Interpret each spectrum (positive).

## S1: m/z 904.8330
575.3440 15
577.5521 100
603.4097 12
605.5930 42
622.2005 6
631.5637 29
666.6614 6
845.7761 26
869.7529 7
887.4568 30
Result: Best ion formula, uncertain: C57H110NO6+. This scan alone may not settle the call. Elutes at 25.7 min.
Peak formulas, by exact mass: m/z 577.5521 C38H73O3+ | m/z 631.5637 C41H75O4+

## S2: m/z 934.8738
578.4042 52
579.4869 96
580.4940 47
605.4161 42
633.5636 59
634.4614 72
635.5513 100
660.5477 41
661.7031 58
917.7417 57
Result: Best ion formula, uncertain: C59H116NO6+. This scan alone may not settle the call. Some main peaks are unassigned, so the spectrum may be mixed. Elutes at 25.5 min.

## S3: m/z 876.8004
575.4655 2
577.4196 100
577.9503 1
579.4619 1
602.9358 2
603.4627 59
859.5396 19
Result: Best ion formula, uncertain: C55H106NO6+. Some main peaks are unassigned, so the spectrum may be mixed. Elutes at 24.2 min.

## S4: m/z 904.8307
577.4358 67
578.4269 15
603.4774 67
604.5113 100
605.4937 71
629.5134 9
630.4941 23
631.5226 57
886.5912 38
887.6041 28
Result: Best ion formula, uncertain: C57H110NO6+. Elutes at 24.7 min.

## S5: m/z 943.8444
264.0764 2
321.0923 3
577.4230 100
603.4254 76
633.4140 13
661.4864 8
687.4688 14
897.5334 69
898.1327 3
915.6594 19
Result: Best ion formula, uncertain: C59H111N2O6+. Another ion of the same compound would help confirm this. Some main peaks are unassigned, so the spectrum may be mixed. Elutes at 24.1 min.

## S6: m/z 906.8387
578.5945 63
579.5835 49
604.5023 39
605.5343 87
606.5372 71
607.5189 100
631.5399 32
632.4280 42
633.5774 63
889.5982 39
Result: Best ion formula, uncertain: C57H112NO6+. This scan alone may not settle the call. Elutes at 24.6 min.

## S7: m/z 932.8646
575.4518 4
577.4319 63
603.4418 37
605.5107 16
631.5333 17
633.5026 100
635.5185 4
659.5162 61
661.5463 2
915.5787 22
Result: Best ion formula, uncertain: C59H114NO6+. This scan alone may not settle the call. Some main peaks are unassigned, so the spectrum may be mixed. Elutes at 26.1 min.

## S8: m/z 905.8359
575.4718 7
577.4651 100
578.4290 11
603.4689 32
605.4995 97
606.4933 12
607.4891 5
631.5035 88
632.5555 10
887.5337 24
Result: Best ion formula, uncertain: C57H110NO6+. The selected precursor is its M+1 isotope peak. Elutes at 25.1 min.

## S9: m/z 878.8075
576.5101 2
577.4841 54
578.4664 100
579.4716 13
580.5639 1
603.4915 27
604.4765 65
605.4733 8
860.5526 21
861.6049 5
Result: Best ion formula, uncertain: C55H106NO6+. The selected precursor is its M+2 isotope peak. Elutes at 24.5 min.

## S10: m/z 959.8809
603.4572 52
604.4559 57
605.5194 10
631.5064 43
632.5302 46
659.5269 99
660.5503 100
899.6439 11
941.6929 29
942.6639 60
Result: Best ion formula, uncertain: C61H116NO6+. The selected precursor is its M+1 isotope peak. Elutes at 25.6 min.

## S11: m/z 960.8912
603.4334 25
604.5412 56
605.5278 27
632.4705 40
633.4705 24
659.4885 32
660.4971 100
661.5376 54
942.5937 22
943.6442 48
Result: Best ion formula, uncertain: C61H118NO6+. Some main peaks are unassigned, so the spectrum may be mixed. Elutes at 25.9 min.

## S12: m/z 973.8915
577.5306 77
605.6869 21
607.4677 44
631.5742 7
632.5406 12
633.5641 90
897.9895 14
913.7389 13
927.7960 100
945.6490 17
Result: Best ion formula, uncertain: C61H117N2O6+. Another ion of the same compound would help confirm this. Elutes at 25.6 min.
Peak formulas, by exact mass: m/z 577.5306 C36H69N2O3+ | m/z 607.4677 C35H63N2O6+ | m/z 631.5742 C40H75N2O3+

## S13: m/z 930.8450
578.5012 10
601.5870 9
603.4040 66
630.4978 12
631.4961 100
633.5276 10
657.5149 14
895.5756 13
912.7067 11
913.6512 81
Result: Best ion formula, uncertain: C59H112NO6+. This scan alone may not settle the call. Some main peaks are unassigned, so the spectrum may be mixed. Elutes at 24.6 min.

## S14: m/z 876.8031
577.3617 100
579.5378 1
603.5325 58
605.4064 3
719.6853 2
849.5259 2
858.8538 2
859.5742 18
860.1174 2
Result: Best ion formula, uncertain: C55H106NO6+. Some main peaks are unassigned, so the spectrum may be mixed. Elutes at 25.2 min.

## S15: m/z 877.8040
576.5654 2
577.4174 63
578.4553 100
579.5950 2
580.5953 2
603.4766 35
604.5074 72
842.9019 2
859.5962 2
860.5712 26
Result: Best ion formula, uncertain: C55H106NO6+. Elutes at 25.3 min.

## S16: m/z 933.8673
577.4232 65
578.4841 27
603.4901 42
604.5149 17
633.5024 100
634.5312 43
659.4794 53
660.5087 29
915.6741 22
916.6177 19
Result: Best ion formula, uncertain: C59H114NO6+. The selected precursor is its M+1 isotope peak. Elutes at 26.1 min.

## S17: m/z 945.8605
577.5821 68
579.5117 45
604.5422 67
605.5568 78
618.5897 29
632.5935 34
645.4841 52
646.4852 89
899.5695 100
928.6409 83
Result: Best ion formula, uncertain: C59H113N2O6+. Another ion of the same compound would help confirm this. Elutes at 25.7 min.
Peak formulas, by exact mass: m/z 579.5117 C35H67N2O4+ | m/z 605.5568 C38H73N2O3+ | m/z 632.5935 C41H78NO3+

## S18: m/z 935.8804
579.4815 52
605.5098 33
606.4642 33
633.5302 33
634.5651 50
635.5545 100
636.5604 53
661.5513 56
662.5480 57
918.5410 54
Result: Best ion formula, uncertain: C58H115N2O6+. Another ion of the same compound would help confirm this. Some main peaks are unassigned, so the spectrum may be mixed. Elutes at 26.0 min.

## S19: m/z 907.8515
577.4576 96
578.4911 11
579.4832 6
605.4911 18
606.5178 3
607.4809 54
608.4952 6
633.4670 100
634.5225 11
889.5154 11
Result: Best ion formula, uncertain: C57H112NO6+. The selected precursor is its M+1 isotope peak. Elutes at 26.1 min.

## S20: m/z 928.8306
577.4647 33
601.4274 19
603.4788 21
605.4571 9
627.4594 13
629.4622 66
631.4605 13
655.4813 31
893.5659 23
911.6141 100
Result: Best ion formula, uncertain: C59H110NO6+. This scan alone may not settle the call. Some main peaks are unassigned, so the spectrum may be mixed. Elutes at 24.5 min.

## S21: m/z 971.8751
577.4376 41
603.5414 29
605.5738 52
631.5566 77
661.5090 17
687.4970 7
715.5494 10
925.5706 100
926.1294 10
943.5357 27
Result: Best ion formula, uncertain: C61H115N2O6+. Another ion of the same compound would help confirm this. Elutes at 25.0 min.
Peak formulas, by exact mass: m/z 603.5414 C38H71N2O3+ | m/z 631.5566 C36H75N2O6+ | m/z 661.5090 C39H69N2O6+

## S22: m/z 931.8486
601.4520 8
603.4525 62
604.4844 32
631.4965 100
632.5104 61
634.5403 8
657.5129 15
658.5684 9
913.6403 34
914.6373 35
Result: Best ion formula, uncertain: C59H112NO6+. The selected precursor is its M+1 isotope peak. Elutes at 24.7 min.

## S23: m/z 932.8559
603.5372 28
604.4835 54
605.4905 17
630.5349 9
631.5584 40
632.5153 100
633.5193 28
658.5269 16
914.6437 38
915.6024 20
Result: Best ion formula, uncertain: C59H114NO6+. Some main peaks are unassigned, so the spectrum may be mixed. Elutes at 24.8 min.

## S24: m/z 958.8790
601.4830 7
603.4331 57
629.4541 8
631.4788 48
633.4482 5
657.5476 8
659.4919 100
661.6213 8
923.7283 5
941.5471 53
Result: Best ion formula, uncertain: C61H116NO6+. Some main peaks are unassigned, so the spectrum may be mixed. Elutes at 25.6 min.

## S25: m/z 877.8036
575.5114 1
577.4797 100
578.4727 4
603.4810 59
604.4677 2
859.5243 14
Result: Best ion formula, uncertain: C54H105N2O6+. Another ion of the same compound would help confirm this. Elutes at 24.2 min.
Peak formulas, by exact mass: m/z 577.4797 C36H65O5+

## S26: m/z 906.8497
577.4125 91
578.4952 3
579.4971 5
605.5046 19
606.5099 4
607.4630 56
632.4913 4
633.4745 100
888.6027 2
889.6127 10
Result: Best ion formula, uncertain: C57H112NO6+. This scan alone may not settle the call. Some main peaks are unassigned, so the spectrum may be mixed. Elutes at 26.0 min.

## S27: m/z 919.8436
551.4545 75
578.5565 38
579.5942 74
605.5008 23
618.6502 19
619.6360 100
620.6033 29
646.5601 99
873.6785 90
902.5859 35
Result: Best ion formula, uncertain: C57H111N2O6+. Another ion of the same compound would help confirm this. Elutes at 25.0 min.
Peak formulas, by exact mass: m/z 618.6502 C42H84NO+ | m/z 619.6360 C42H83O2+ | m/z 620.6033 C40H78NO3+

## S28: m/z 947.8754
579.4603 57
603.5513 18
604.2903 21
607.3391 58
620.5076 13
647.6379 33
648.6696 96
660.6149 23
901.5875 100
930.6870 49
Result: Best ion formula, uncertain: C59H115N2O6+. Another ion of the same compound would help confirm this. Elutes at 26.3 min.
Peak formulas, by exact mass: m/z 579.4603 C35H63O6+ | m/z 647.6379 C43H83O3+ | m/z 648.6696 C43H86NO2+ | m/z 660.6149 C39H82NO6+

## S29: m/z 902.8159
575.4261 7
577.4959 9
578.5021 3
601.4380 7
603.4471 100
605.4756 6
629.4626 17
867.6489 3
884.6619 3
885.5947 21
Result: Composition C57H108NO6+; not identified further. Some main peaks are unassigned, so the spectrum may be mixed. Elutes at 24.1 min.

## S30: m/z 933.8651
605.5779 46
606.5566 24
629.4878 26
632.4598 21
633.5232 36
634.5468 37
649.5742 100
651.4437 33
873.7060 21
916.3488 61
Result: Best ion formula, uncertain: C58H113N2O6+. Another ion of the same compound would help confirm this. Some main peaks are unassigned, so the spectrum may be mixed. Elutes at 25.0 min.

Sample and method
Sample origin: Mus musculus
Acquired on: LTQ-FT Thermo Scientific
Sample metadata: genotype: wild type; method: TG positive mode LC-MS, LTQ ion trap; material: hepatocyte lipid droplets; treatment: fed high-fat diet
Study: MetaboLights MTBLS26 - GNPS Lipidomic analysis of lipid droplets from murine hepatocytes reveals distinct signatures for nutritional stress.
Tags: murine
Accession: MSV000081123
